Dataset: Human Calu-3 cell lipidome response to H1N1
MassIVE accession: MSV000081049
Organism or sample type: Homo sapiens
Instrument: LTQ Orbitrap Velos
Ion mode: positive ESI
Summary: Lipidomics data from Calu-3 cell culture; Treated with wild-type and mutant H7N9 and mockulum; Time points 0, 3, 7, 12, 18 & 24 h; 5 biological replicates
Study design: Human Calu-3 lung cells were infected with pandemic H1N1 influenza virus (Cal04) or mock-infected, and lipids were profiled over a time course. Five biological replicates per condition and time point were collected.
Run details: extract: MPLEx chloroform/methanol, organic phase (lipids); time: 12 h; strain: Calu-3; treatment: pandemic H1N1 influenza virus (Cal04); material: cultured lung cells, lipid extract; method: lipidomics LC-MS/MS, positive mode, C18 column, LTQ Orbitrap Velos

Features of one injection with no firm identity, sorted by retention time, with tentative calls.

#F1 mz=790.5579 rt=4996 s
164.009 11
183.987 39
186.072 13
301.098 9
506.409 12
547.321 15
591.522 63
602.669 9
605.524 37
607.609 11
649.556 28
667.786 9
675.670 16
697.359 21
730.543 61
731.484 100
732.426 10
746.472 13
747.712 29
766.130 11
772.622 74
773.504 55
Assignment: The ion is C42H81NO10P+. This scan alone may not settle the call.

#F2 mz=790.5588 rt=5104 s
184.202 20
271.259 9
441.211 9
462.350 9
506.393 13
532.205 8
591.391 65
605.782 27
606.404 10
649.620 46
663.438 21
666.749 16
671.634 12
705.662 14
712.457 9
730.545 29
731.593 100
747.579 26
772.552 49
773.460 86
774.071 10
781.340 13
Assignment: Ion formula probably C42H81NO10P+.

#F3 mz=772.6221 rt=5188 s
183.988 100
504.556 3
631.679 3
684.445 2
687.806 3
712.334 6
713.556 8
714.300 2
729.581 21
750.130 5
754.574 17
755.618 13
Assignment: Ion formula probably C44H87NO7P+.

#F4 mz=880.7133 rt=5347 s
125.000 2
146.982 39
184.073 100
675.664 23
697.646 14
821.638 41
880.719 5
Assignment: Ion formula probably C50H100NNaO7P+.
Peak formulas, by exact mass: 880.719 C50H100NNaO7P+ (precursor) | 821.638 C47H91NaO7P+ (C3H9N lost) | 146.982 C2H5NaO4P+

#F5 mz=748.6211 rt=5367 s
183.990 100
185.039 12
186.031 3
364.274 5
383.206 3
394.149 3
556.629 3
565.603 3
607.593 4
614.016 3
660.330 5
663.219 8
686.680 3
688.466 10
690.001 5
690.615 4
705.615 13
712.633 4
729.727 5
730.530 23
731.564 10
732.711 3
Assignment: Ion formula probably C42H87NO7P+.
